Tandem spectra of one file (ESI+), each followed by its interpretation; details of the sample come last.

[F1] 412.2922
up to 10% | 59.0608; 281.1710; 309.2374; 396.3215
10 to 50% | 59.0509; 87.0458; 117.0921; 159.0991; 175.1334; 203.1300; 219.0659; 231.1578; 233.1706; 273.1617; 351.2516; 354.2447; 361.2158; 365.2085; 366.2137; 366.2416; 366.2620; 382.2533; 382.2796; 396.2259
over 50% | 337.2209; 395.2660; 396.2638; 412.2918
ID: Losses from the precursor: NH3 to 395.2660, CH2O to 382.2796. Small ions: 59.0608 C2H7N2+. Elutes at 9 s.

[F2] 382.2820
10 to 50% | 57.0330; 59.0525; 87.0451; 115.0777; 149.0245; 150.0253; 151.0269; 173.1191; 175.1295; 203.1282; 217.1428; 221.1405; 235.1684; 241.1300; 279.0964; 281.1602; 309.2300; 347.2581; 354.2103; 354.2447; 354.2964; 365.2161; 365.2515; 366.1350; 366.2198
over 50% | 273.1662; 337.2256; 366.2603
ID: Small ions: 57.0330 C3H5O+. Elutes at 9 s.

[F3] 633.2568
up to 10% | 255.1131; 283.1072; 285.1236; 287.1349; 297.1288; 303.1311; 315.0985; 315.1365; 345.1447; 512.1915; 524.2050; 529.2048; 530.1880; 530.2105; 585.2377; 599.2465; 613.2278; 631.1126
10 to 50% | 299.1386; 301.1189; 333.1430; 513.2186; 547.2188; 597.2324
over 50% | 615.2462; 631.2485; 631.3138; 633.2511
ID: Tentative composition C33H37N4O9+. Another ion of the same compound would help confirm this. Elutes at 22 s.

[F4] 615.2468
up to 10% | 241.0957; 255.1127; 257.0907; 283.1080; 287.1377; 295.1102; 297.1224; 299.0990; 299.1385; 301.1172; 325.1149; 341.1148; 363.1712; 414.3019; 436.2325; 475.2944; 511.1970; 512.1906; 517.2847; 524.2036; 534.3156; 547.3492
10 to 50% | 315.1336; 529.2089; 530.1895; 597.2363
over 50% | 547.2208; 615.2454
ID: C33H35N4O8+; most likely C33H34N4O8 as [M+H]+. No structure assigned. Elutes at 21 s.
Structure candidates for C33H34N4O8 [M+H]+, most likely first: COc1cc(-c2ccc(N3CCCN(c4ccc(-c5cc(OC)c(C(=O)O)c(OC)c5)cn4)CC3)nc2)cc(OC)c1C(=O)O: 0.32; something else: 0.68
Peak formulas, by exact mass: 241.0957: C14H13N2O2+; 255.1127: C15H15N2O2+; 257.0907: C14H13N2O3+; 283.1080: C16H15N2O3+; 287.1377: C16H19N2O3+; 297.1224: C17H17N2O3+; 299.0990: C11H15N4O6+; 299.1385: C17H19N2O3+; 301.1172: C16H17N2O4+; 315.1336: C17H19N2O4+; 363.1712: C22H23N2O3+; 511.1970: C29H27N4O5+ loss of C4H8O3; 529.2089: C29H29N4O6+ loss of C4H6O2; 530.1895: C29H28N3O7+ loss of C4H7NO; 547.2208: C29H31N4O7+ loss of C4H4O; 597.2363: C33H33N4O7+ loss of H2O; 615.2454: C33H35N4O8+ (precursor)

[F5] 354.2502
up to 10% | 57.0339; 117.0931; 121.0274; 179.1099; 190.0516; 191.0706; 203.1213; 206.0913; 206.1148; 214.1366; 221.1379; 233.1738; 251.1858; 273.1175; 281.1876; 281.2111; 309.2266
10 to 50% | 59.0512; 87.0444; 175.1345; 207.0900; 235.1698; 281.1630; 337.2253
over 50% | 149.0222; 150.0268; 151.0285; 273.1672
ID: Tentative composition C16H36NO7+. This spectrum alone may not be enough to confirm it. Elutes at 8 s.

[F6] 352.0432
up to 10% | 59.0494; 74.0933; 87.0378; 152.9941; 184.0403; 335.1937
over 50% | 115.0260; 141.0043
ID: Tentatively Meloxicam, Cc1cnc(NC(=O)C2=C(O)c3ccccc3S(=O)(=O)N2C)s1 (C14H13N3O4S2, [M+H]+). Elutes at 21 s.
Structure candidates for C14H13N3O4S2 [M+H]+, most likely first: Meloxicam, Cc1cnc(NC(=O)C2=C(O)c3ccccc3S(=O)(=O)N2C)s1: 0.70; something else: 0.30
Peak formulas, by exact mass: 59.0494: C3H7O+

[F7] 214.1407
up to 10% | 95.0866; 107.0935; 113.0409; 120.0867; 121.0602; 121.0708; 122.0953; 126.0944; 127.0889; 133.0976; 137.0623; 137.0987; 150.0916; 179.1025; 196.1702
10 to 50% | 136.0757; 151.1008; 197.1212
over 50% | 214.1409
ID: Tentative composition C9H21NNaO3+. Another ion of the same compound would help confirm this. Elutes at 26 s.

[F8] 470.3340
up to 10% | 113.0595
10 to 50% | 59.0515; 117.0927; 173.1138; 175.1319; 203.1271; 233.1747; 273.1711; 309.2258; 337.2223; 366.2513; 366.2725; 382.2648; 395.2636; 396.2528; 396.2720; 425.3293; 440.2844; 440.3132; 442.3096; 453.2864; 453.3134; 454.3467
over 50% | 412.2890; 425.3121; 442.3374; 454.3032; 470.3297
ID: Losses from the precursor: CO to 442.3374, CH3NO to 425.3121. Elutes at 9 s.

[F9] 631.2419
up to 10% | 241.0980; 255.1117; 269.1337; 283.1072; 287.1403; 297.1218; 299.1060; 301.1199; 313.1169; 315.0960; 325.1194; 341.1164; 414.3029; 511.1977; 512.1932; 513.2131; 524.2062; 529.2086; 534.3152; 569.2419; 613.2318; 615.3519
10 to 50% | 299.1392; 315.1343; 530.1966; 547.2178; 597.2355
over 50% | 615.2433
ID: Formula candidates: C36H36N2NaO7+ (score 0.28, explains 90%); C33H35N4O9+ (score 0.16, explains 90%). Elutes at 22 s.

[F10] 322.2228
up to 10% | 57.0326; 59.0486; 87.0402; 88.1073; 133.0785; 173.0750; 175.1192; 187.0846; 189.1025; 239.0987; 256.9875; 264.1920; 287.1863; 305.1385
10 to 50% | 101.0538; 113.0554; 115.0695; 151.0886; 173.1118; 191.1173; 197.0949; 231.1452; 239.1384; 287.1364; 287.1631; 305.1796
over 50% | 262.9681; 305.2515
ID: Tentative composition C15H32NO6+. This spectrum alone may not be enough to confirm it. Elutes at 20 s.

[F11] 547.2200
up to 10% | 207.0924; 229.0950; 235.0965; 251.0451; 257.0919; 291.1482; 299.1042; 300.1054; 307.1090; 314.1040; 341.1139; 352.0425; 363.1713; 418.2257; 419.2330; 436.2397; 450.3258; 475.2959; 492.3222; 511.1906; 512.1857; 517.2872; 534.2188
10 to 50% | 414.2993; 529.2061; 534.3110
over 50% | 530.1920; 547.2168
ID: Losses from the precursor: NH3 to 530.1920, H2O to 529.2061. Elutes at 21 s.

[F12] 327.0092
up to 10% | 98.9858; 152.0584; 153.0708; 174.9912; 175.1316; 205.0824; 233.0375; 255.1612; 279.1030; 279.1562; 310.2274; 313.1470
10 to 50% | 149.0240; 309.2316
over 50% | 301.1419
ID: Tentative composition C9H19Cl3O4P+. This spectrum alone may not be enough to confirm it. Much of the strong signal is not assigned to this ion. Elutes at 6 s.

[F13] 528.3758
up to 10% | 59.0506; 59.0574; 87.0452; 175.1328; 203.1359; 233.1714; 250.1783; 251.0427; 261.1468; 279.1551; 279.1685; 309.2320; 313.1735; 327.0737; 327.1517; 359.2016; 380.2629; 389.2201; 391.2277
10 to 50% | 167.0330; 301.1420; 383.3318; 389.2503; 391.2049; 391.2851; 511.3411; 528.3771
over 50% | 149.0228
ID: Tentative composition C25H54NO10+. This spectrum alone may not be enough to confirm it. Elutes at 7 s.

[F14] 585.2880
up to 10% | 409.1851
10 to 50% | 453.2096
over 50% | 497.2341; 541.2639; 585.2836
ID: Formula candidates: C27H46NaO12+ (score 0.11, explains 89%). Elutes at 25 s.

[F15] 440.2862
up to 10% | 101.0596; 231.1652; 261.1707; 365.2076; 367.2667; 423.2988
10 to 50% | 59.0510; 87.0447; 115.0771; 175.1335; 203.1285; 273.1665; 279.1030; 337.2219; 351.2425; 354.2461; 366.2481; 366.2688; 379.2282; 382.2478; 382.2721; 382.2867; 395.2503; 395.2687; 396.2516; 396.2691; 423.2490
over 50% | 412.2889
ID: Losses from the precursor: CO to 412.2889. Small ions: 87.0447 C4H7O2+. Elutes at 9 s.

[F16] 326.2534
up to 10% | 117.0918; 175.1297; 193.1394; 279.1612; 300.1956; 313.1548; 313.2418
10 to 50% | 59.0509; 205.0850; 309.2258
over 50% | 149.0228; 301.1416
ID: Tentative composition C15H36NO6+. This spectrum alone may not be enough to confirm it. Much of the strong signal is not assigned to this ion. Elutes at 6 s.

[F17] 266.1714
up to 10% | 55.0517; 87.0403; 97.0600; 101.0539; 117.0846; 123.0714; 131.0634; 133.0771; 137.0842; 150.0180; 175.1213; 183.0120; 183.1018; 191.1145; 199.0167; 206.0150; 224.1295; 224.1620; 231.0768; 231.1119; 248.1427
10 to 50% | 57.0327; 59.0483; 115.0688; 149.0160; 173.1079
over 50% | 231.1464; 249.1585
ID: Small ions: 59.0483 C3H7O+, 57.0327 C3H5O+. Elutes at 13 s.

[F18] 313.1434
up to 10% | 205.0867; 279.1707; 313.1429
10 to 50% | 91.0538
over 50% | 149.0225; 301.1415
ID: Likely Benzyl butyl phthalate, CCCCOC(=O)c1ccccc1C(=O)OCc1ccccc1 or a close isomer (C19H20O4, [M+H]+). Elutes at 6 s.
Structure candidates for C19H20O4 [M+H]+, most likely first: Benzyl butyl phthalate, CCCCOC(=O)c1ccccc1C(=O)OCc1ccccc1: 0.22; something else: 0.78
Peak formulas, by exact mass: 91.0538: C7H7+; 149.0225: C8H5O3+ loss of C11H16O; 205.0867: C12H13O3+ loss of C7H8O; 313.1429: C19H21O4+ (precursor)

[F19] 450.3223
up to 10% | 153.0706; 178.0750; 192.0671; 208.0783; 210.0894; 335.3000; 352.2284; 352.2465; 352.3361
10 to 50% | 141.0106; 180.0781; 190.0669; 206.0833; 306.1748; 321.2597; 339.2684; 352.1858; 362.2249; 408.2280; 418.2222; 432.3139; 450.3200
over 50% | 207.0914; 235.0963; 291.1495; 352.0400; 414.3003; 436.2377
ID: C26H44NO5+; most likely C26H43NO5 as [M+H]+. No structure assigned. Much of the strong signal is not assigned to this ion. Elutes at 21 s.

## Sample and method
Method: QTOF positive mode
Run type: pooled QC
Data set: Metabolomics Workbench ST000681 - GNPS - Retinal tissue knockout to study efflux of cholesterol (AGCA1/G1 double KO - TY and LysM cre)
